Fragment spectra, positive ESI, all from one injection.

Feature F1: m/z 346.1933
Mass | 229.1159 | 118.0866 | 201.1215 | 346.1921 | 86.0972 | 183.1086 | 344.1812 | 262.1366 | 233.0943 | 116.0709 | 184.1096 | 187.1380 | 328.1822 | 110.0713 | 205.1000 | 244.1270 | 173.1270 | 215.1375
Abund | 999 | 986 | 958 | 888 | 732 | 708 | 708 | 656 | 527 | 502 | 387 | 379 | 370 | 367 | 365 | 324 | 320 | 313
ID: Mass differences fit H2O to 328.1822. Fragments with one fitting formula: 118.0866 C5H12NO2+, 116.0709 C5H10NO2+, 86.0972 C5H12N+. Possible markers: 86.0972 (leucine or isoleucine immonium). RT = 1.2 min

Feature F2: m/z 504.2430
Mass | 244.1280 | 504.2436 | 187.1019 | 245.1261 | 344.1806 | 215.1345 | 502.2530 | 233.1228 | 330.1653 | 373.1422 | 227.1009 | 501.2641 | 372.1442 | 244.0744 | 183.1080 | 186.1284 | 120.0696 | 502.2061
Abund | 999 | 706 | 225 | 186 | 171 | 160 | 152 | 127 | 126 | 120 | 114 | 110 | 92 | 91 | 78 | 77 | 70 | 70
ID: Likely formula C24H33N5O7 ([M+H]+, ion C24H34N5O7+). A better scan would help confirm this. RT = 1.3 min.
Peak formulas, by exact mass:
- 183.1080 C4H15N4O4+
- 186.1284 C13H16N+
- 233.1228 C8H17N4O4+
- 244.0744 C17H10NO+
- 244.1280 C10H18N3O4+
- 330.1653 C14H24N3O6+
- 344.1806 C15H26N3O6+
- 504.2436 C24H34N5O7+ (precursor)
Chance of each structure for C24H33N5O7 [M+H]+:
- NC(=O)CCC(NC(=O)C1CCCN1C(=O)C(Cc1ccc(O)cc1)NC(=O)C1CCCN1)C(=O)O (in silico), p=13%
- other, p=87%

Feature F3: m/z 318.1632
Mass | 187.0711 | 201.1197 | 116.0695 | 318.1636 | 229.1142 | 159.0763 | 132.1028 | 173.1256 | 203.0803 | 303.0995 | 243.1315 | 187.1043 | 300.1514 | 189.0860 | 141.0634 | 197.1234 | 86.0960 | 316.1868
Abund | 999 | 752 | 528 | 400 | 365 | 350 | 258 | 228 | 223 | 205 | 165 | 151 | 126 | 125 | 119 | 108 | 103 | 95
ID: Likely formula C13H23N3O6 ([M+H]+, ion C13H24N3O6+). A better scan would help confirm this. RT = 0.9 min.
Peak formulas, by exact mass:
- 86.0960 C5H12N+
- 116.0695 C5H10NO2+
- 132.1028 C6H14NO2+
- 159.0763 C6H11N2O3+
- 187.0711 C7H11N2O4+
- 189.0860 C7H13N2O4+
- 203.0803 C11H11N2O2+
- 243.1315 C11H19N2O4+ (loss of C2H5NO2)
- 300.1514 C13H22N3O5+ (loss of H2O)
- 318.1636 C13H24N3O6+ (precursor)

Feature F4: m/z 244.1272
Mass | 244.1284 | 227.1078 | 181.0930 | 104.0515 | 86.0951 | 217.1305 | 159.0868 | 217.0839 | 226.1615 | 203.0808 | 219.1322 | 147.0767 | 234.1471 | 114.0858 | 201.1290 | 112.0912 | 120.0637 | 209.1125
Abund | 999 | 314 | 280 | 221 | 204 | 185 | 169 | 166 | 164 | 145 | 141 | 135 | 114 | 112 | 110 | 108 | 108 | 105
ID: Fragments with one fitting formula: 120.0637 C4H10NO3+, 86.0951 C5H12N+. Possible markers: 86.0951 (leucine or isoleucine immonium). RT = 1.2 min

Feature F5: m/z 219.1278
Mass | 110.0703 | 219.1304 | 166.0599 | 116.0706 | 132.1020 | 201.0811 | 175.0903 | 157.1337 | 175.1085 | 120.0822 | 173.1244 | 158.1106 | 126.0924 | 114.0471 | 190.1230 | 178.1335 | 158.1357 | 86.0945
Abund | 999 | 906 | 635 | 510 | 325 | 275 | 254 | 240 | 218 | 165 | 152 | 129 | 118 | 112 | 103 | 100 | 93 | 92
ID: The ion at 110.0703 would be the monomer if this is a proton-bound dimer. Mass differences fit CH2O2 to 173.1244. Fragments with one fitting formula: 86.0945 C5H12N+. RT = 0.8 min

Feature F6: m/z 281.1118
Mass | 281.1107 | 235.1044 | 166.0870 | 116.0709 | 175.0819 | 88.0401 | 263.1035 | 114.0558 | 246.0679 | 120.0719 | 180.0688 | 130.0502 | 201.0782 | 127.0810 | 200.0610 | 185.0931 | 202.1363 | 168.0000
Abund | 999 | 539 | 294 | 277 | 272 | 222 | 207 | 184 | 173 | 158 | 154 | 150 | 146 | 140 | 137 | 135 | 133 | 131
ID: The ion is C13H17N2O5+. A better scan would help confirm this. RT = 1.3 min

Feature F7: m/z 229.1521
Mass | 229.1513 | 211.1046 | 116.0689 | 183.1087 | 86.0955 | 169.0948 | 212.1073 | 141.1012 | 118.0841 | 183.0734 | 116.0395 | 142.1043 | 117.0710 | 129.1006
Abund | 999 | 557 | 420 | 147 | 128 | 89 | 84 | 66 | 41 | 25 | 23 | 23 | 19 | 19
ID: Mass differences fit C2H6O to 183.1087. Fragments with one fitting formula: 116.0689 C5H10NO2+, 86.0955 C5H12N+. Possible markers: 86.0955 (leucine or isoleucine immonium). RT = 0.9 min

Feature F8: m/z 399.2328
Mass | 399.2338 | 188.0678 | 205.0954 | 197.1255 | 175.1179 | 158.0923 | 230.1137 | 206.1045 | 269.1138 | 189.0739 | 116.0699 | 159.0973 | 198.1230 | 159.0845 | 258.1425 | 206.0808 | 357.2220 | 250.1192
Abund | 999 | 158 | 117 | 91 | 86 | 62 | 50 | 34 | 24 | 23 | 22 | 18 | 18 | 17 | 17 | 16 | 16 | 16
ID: Mass differences fit C2H2O to 357.2220. Fragments with one fitting formula: 116.0699 C5H10NO2+. RT = 1.1 min

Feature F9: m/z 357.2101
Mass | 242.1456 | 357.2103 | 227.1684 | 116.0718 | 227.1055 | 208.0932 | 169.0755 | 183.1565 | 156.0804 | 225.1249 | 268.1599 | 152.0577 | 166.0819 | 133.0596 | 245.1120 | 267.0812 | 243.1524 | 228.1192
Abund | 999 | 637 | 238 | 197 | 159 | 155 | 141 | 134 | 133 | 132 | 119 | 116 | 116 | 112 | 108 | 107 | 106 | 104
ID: Fragments with one fitting formula: 116.0718 C5H10NO2+. RT = 1.3 min

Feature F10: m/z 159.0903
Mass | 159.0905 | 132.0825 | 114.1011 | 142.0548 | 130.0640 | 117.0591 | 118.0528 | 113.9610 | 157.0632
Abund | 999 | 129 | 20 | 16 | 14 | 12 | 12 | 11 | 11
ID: The ion is C10H11N2+. A better scan would help confirm this. RT = 1.1 min

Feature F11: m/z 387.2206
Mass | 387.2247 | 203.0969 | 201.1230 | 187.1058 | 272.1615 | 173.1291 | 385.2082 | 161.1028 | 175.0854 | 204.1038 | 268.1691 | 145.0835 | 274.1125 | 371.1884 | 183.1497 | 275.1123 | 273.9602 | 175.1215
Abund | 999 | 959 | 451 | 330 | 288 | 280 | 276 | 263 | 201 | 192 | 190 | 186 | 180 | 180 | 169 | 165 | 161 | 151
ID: Best ion formula, uncertain: C17H31N4O6+. A better scan would help confirm this. RT = 1.3 min.
Peak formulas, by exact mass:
- 161.1028 C5H13N4O2+
- 173.1291 C8H17N2O2+
- 175.0854 C10H11N2O+
- 175.1215 C11H15N2+
- 183.1497 C10H19N2O+
- 187.1058 C8H15N2O3+
- 201.1230 C9H17N2O3+
- 204.1038 C12H14NO2+
- 272.1615 C12H22N3O4+
- 371.1884 C16H27N4O6+ (loss of CH4)
- 387.2247 C17H31N4O6+ (precursor)

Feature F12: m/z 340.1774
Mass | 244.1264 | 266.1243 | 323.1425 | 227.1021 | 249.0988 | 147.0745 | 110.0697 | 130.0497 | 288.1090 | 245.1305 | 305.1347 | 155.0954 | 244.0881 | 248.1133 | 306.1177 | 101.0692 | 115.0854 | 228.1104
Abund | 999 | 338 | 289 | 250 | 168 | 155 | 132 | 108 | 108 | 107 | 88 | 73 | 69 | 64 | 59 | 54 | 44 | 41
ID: Best ion formula, uncertain: C18H22N5O2+. A better scan would help confirm this. Much of the strong signal is not assigned to this ion. RT = 1.1 min

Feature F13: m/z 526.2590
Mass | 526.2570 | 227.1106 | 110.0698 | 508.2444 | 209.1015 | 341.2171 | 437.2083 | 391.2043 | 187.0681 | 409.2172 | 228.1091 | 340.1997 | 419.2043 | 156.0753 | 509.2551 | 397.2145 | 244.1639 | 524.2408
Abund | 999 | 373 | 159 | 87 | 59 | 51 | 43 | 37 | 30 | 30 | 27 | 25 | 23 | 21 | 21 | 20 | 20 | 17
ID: Tentatively CC(C)CC(NC(=O)CNC(=O)C(N)CCC(=O)O)C(=O)NC(Cc1cnc[nH]1)C(=O)NC(C)C(=O)O or a related isomer (C22H35N7O8, [M+H]+). Class: Polypeptides. A better scan would help confirm this. RT = 0.9 min.
Peak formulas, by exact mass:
- 110.0698 C5H8N3+
- 244.1639 C11H22N3O3+
- 409.2172 C18H29N6O5+
- 419.2043 C19H27N6O5+
- 526.2570 C22H36N7O8+ (precursor)
Chance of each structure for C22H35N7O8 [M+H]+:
- CC(C)CC(NC(=O)CNC(=O)C(N)CCC(=O)O)C(=O)NC(Cc1cnc[nH]1)C(=O)NC(C)C(=O)O, p=22%
- CCC(C)C(NC(=O)CNC(=O)C(N)CCC(=O)O)C(=O)NC(Cc1cnc[nH]1)C(=O)NC(C)C(=O)O (in silico), p=3%
- other, p=75%

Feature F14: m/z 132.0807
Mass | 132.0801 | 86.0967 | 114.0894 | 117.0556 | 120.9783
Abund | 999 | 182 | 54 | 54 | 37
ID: Best ion formula, uncertain: C9H10N+. RT = 1.2 min

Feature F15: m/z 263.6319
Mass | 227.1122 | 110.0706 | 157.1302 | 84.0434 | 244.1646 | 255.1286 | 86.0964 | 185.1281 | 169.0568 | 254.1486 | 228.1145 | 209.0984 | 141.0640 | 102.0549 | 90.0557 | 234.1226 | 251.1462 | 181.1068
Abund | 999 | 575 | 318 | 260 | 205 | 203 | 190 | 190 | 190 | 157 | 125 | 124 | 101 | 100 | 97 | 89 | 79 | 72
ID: No confident match or formula. RT = 0.9 min

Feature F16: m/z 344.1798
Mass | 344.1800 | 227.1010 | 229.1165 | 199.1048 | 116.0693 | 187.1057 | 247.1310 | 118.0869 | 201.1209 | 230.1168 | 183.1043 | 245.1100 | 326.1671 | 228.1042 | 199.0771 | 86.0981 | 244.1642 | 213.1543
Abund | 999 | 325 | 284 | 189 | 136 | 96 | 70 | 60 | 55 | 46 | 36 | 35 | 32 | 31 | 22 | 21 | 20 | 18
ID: Tentatively Pro-Glu-Val, CC(C)C(NC(=O)C(CCC(=O)O)NC(=O)C1CCCN1)C(=O)O or a related isomer (C15H25N3O6, [M+H]+). Class: Carboxylic acids and derivatives. RT = 0.9 min.
Peak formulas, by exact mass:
- 86.0981 C5H12N+
- 116.0693 C5H10NO2+
- 118.0869 C5H12NO2+
- 187.1057 C8H15N2O3+
- 199.0771 C13H11O2+
- 201.1209 C9H17N2O3+
- 227.1010 C10H15N2O4+
- 229.1165 C10H17N2O4+
- 244.1642 C11H22N3O3+
- 245.1100 C10H17N2O5+ (loss of C5H9NO)
- 326.1671 C15H24N3O5+ (loss of H2O)
- 344.1800 C15H26N3O6+ (precursor)
Chance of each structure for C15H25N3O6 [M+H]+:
- Pro-Glu-Val, CC(C)C(NC(=O)C(CCC(=O)O)NC(=O)C1CCCN1)C(=O)O, p=60%
- other, p=40%

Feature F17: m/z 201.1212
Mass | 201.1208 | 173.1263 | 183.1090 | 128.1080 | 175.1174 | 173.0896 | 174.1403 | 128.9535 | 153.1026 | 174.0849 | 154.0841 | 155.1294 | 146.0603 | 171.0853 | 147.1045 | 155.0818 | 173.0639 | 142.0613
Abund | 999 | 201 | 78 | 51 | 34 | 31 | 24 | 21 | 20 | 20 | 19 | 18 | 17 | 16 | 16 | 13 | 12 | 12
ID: Likely formula C9H16N2O3 ([M+H]+, ion C9H17N2O3+). A better scan would help confirm this. RT = 0.9 min.
Peak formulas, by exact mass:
- 128.1080 C7H14NO+ (loss of C2H3NO2)
- 153.1026 C8H13N2O+ (loss of CH4O2)
- 155.0818 C7H11N2O2+ (loss of C2H6O)
- 173.1263 C8H17N2O2+ (loss of CO)
- 201.1208 C9H17N2O3+ (precursor)
Chance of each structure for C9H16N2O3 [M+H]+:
- Cyclo-(Ile-Ser), CCC(C)C1NC(=O)C(CO)NC1=O, p=5%
- CC(C)CC1N=C(O)C(CO)N=C1O, p=5%
- other, p=90%

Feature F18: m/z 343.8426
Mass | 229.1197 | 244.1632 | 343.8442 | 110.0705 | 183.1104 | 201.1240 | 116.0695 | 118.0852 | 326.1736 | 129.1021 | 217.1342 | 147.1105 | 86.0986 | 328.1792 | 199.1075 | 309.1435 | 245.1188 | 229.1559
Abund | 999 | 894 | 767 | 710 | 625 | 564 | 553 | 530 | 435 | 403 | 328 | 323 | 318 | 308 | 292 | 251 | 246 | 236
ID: Fragments with one fitting formula: 118.0852 C5H12NO2+, 116.0695 C5H10NO2+. RT = 1.1 min

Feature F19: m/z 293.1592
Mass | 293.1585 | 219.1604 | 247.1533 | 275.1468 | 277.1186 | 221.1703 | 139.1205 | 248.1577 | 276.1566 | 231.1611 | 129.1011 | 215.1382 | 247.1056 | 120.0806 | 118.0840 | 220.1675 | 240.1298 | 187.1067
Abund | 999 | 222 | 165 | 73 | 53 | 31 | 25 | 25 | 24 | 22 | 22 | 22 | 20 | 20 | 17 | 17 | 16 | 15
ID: Best ion formula, uncertain: C14H21N4O3+. RT = 1.2 min.
Peak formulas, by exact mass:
- 120.0806 C8H10N+
- 129.1011 C6H13N2O+
- 187.1067 C8H15N2O3+
- 215.1382 C10H19N2O3+ (loss of C4H2N2)
- 219.1604 C12H19N4+ (loss of C2H2O3)
- 231.1611 C13H19N4+ (loss of CH2O3)
- 247.1056 C13H15N2O3+ (loss of CH6N2)
- 247.1533 C13H19N4O+ (loss of CH2O2)
- 275.1468 C14H19N4O2+ (loss of H2O)
- 293.1585 C14H21N4O3+ (precursor)

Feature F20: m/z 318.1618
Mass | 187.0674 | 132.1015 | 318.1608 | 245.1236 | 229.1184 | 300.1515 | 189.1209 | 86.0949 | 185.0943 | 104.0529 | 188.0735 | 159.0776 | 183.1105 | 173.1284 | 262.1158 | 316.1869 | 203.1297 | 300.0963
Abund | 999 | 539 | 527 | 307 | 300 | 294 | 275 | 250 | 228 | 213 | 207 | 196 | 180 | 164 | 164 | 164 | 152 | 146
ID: Mass differences fit H2O to 300.1515, C5H7NO3 to 189.1209. Fragments with one fitting formula: 86.0949 C5H12N+. Possible markers: 86.0949 (leucine or isoleucine immonium). RT = 1.2 min

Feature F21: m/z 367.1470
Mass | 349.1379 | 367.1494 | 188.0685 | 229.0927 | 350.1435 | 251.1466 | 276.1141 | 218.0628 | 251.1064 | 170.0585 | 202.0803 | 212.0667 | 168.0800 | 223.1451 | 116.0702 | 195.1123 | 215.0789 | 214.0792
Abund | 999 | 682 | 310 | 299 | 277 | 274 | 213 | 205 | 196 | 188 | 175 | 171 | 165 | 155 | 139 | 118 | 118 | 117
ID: Likely formula C17H22N2O7 ([M+H]+, ion C17H23N2O7+). A better scan would help confirm this. RT = 1.3 min.
Peak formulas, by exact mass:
- 116.0702 C5H10NO2+
- 168.0800 C12H10N+
- 170.0585 C11H8NO+
- 188.0685 C11H10NO2+
- 195.1123 C10H15N2O2+
- 223.1451 C12H19N2O2+
- 349.1379 C17H21N2O6+ (loss of H2O)
- 367.1494 C17H23N2O7+ (precursor)

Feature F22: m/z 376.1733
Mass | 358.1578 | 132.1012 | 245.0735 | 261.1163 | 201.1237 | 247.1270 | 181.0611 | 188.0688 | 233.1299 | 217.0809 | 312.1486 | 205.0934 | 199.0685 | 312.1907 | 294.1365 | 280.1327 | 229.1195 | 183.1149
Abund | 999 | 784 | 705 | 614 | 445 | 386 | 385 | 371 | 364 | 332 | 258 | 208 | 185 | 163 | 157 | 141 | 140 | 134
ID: Unknown. RT = 1.1 min

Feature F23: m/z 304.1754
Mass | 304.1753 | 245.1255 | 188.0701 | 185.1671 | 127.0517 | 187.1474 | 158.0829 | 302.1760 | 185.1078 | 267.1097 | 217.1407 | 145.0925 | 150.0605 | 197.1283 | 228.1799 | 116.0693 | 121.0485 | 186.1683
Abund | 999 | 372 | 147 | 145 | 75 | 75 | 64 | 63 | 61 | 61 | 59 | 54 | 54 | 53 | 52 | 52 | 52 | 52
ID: The ion is C15H22N5O2+. A better scan would help confirm this. RT = 1.1 min

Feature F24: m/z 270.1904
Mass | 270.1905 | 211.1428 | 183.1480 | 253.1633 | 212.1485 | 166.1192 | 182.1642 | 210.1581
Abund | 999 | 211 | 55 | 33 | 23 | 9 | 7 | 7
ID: Tentatively cyclo(L-Leu-Arg), CC(C)CC1NC(=O)C(CCCNC(=N)N)NC1=O or a related isomer (C12H23N5O2, [M+H]+). Class: Carboxylic acids and derivatives. RT = 1.1 min.
Peak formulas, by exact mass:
- 183.1480 C10H19N2O+ (loss of C2H5N3O)
- 211.1428 C11H19N2O2+ (loss of CH5N3)
- 253.1633 C12H21N4O2+ (loss of NH3)
- 270.1905 C12H24N5O2+ (precursor)
Chance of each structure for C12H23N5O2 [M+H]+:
- cyclo(L-Leu-Arg), CC(C)CC1NC(=O)C(CCCNC(=N)N)NC1=O, p=36%
- CCC(C)C1NC(=O)C(CCCNC(=N)N)NC1=O (in silico), p=8%
- other, p=56%

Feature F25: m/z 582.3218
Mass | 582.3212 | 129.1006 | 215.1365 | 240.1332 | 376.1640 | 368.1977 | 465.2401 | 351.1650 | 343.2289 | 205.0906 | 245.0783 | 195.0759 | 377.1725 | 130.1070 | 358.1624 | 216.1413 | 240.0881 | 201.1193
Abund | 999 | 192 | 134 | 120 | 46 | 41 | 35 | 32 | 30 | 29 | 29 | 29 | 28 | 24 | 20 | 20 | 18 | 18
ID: Likely formula C26H43N7O8 ([M+H]+, ion C26H44N7O8+). RT = 1.0 min.
Peak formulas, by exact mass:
- 195.0759 C9H11N2O3+
- 240.1332 C11H18N3O3+
- 376.1640 C17H22N5O5+
- 465.2401 C21H33N6O6+
- 582.3212 C26H44N7O8+ (precursor)
Chance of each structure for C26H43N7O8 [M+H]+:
- CC(C)C(NC(=O)C1CCCN1C(=O)C(CCCCN)NC(=O)C(CCC(N)=O)NC(=O)C1CCC(=O)N1)C(=O)O (in silico), p=15%
- other, p=85%

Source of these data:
Organism or sample type: Staphylococcus capitis
Instrument: maXis
Preparation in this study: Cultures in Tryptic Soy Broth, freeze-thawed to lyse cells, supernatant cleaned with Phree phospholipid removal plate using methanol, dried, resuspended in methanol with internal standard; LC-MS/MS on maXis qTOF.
Material: bacterial culture supernatant extract
Setting: healthy human skin isolate
Extract: methanol
Medium: Tryptic Soy Broth
Study: Staphylococcus healthy skin isolates
Repository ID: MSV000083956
